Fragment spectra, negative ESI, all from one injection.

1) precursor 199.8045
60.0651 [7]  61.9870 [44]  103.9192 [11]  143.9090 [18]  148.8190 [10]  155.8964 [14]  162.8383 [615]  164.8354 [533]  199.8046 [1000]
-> Reads as inorganic or metal-containing ion. A better scan would help confirm this. Estimated probability 0.78. It comes off at 0.4 min. Energy setting: 30.

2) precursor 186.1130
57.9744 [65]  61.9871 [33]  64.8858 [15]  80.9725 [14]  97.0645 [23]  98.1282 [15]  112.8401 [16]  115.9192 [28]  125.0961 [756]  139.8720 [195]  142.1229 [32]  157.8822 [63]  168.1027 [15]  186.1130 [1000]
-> [M-H]- of C9H17NO3; best candidate, uncertain: 9-amino-9-oxononanoic acid, NC(=O)CCCCCCCC(=O)O. Estimated probability 0.59. It comes off at 0.4 min. Energy setting: 30.
Structure candidates for C9H17NO3 [M-H]-, most likely first: 9-amino-9-oxononanoic acid, NC(=O)CCCCCCCC(=O)O, p=59% | 3-(2-amino-2-oxoethyl)-5-methylhexanoic acid, CC(C)CC(CC(N)=O)CC(=O)O, p=4% | none of these, p=37%
Peak assignments: 125.0961 C8H13O- (loss of CH3NO2) | 142.1229 C8H16NO- (loss of CO2) | 186.1130 C9H16NO3- (precursor)

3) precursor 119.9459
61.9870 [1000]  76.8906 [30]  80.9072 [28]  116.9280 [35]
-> Reads as inorganic or metal-containing ion. Estimated probability 0.65. It comes off at 0.4 min. Energy setting: 30.

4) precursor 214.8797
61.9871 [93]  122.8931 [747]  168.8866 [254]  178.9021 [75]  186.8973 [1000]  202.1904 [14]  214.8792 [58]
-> Reads as inorganic or metal-containing ion. Estimated probability 0.80. It comes off at 0.4 min. Energy setting: 30.

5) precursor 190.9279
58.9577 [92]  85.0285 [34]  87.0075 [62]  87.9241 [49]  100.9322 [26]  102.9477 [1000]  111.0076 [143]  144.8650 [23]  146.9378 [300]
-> Reads as inorganic or metal-containing ion. Estimated probability 0.80. It comes off at 0.4 min. Energy setting: 30.

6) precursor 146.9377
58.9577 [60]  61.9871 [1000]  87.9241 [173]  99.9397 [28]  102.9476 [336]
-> Reads as inorganic or metal-containing ion. A better scan would help confirm this. Estimated probability 0.75. The spectrum may be mixed. It comes off at 0.4 min. Energy setting: 30.

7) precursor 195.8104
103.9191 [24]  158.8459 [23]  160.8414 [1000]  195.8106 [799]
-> Reads as inorganic or metal-containing ion. A better scan would help confirm this. Estimated probability 0.78. It comes off at 0.4 min. Energy setting: 30.

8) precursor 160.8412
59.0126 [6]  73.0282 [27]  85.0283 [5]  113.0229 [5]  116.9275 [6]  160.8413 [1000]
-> Reads as inorganic or metal-containing ion. A better scan would help confirm this. Estimated probability 0.77. It comes off at 0.5 min. Energy setting: 30.

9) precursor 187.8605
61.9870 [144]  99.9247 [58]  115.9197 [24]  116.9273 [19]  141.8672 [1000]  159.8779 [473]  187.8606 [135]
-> Reads as inorganic or metal-containing ion. Estimated probability 0.80. It comes off at 0.5 min. Energy setting: 30.

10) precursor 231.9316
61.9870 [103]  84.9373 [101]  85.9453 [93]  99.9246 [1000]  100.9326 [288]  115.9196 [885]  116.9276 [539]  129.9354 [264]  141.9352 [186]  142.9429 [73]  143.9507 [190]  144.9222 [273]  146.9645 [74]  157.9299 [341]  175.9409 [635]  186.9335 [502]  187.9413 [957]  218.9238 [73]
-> Reads as inorganic or metal-containing ion. Estimated probability 0.80. It comes off at 0.5 min. Energy setting: 30.

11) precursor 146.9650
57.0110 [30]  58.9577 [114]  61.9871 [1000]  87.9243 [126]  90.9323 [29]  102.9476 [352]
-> Reads as inorganic or metal-containing ion. Estimated probability 0.80. The spectrum may be mixed. It comes off at 0.5 min. Energy setting: 30.

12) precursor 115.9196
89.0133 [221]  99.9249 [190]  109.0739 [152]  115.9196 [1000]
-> Reads as inorganic or metal-containing ion. A better scan would help confirm this. Estimated probability 0.78. It comes off at 0.5 min. Energy setting: 30.

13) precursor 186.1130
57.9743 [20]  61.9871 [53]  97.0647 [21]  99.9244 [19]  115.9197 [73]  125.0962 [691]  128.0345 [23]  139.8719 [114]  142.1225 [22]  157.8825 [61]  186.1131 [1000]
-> [M-H]- of C9H17NO3; best candidate, uncertain: 9-amino-9-oxononanoic acid, NC(=O)CCCCCCCC(=O)O. Estimated probability 0.59. It comes off at 0.5 min. Energy setting: 30.
Structure candidates for C9H17NO3 [M-H]-, most likely first: 9-amino-9-oxononanoic acid, NC(=O)CCCCCCCC(=O)O, p=59% | 3-(2-amino-2-oxoethyl)-5-methylhexanoic acid, CC(C)CC(CC(N)=O)CC(=O)O, p=4% | none of these, p=37%
Peak assignments: 125.0962 C8H13O- (loss of CH3NO2) | 186.1131 C9H16NO3- (precursor)

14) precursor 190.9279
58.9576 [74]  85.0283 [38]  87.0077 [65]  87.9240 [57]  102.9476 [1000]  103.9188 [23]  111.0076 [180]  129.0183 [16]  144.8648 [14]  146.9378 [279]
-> Reads as inorganic or metal-containing ion. Estimated probability 0.80. It comes off at 0.5 min. Energy setting: 30.

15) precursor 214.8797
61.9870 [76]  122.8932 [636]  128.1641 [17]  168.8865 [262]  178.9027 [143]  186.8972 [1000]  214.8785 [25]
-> Reads as inorganic or metal-containing ion. Estimated probability 0.80. It comes off at 0.5 min. Energy setting: 30.

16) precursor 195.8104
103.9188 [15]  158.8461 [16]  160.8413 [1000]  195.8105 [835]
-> Reads as inorganic or metal-containing ion. A better scan would help confirm this. Estimated probability 0.78. It comes off at 0.5 min. Energy setting: 30.

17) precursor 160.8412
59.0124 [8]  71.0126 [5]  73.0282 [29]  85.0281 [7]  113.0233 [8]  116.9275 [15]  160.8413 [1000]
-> Reads as inorganic or metal-containing ion. A better scan would help confirm this. Estimated probability 0.77. It comes off at 0.5 min. Energy setting: 30.

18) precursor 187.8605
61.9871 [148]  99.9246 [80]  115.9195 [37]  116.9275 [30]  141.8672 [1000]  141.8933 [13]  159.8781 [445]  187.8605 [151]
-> Reads as inorganic or metal-containing ion. Estimated probability 0.80. It comes off at 0.5 min. Energy setting: 30.

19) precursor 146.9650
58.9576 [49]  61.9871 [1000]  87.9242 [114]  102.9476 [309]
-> Reads as inorganic or metal-containing ion. A better scan would help confirm this. Estimated probability 0.76. It comes off at 0.5 min. Energy setting: 30.

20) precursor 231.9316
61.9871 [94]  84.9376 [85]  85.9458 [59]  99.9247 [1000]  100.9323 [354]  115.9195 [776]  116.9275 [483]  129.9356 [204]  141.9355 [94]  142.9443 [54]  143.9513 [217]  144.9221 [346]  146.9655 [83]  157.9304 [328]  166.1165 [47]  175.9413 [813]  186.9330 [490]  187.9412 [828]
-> Reads as inorganic or metal-containing ion. Estimated probability 0.80. It comes off at 0.5 min. Energy setting: 30.

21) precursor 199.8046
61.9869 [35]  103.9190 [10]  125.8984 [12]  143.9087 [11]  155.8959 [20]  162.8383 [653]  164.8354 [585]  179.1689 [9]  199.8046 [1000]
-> Reads as inorganic or metal-containing ion. A better scan would help confirm this. Estimated probability 0.78. It comes off at 0.5 min. Energy setting: 30.

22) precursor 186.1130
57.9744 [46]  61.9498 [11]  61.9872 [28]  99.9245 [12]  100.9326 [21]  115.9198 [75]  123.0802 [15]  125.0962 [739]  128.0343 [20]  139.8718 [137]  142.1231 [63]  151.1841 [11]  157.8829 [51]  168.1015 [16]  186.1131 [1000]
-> [M-H]- of C9H17NO3; best candidate, uncertain: 9-amino-9-oxononanoic acid, NC(=O)CCCCCCCC(=O)O. Estimated probability 0.59. It comes off at 0.5 min. Energy setting: 30.
Structure candidates for C9H17NO3 [M-H]-, most likely first: 9-amino-9-oxononanoic acid, NC(=O)CCCCCCCC(=O)O, p=59% | 3-(2-amino-2-oxoethyl)-5-methylhexanoic acid, CC(C)CC(CC(N)=O)CC(=O)O, p=4% | none of these, p=37%
Peak assignments: 125.0962 C8H13O- (loss of CH3NO2) | 142.1231 C8H16NO- (loss of CO2) | 186.1131 C9H16NO3- (precursor)

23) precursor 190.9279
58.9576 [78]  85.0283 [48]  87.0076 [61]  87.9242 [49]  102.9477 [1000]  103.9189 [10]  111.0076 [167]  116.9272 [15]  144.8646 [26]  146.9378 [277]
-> Reads as inorganic or metal-containing ion. Estimated probability 0.80. It comes off at 0.5 min. Energy setting: 30.

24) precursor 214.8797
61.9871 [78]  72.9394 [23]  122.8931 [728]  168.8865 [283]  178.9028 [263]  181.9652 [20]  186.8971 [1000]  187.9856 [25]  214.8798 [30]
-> Reads as inorganic or metal-containing ion. Estimated probability 0.80. It comes off at 0.6 min. Energy setting: 30.

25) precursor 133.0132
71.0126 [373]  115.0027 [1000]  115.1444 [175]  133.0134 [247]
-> The ion is C4H5O5-. A better scan would help confirm this. Estimated probability 0.92. The spectrum may be mixed. It comes off at 0.6 min. Energy setting: 30.
Peak assignments: 71.0126 C3H3O2- (loss of CH2O3) | 115.0027 C4H3O4- (loss of H2O) | 133.0134 C4H5O5- (precursor)

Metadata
Sample origin: Arabidopsis thaliana
Instrument: Thermo Q Exactive HF hybrid Orbitrap
Sample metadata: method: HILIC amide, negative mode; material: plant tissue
Title: Arabidopsis Nit1 knockout metabolomics
Accession: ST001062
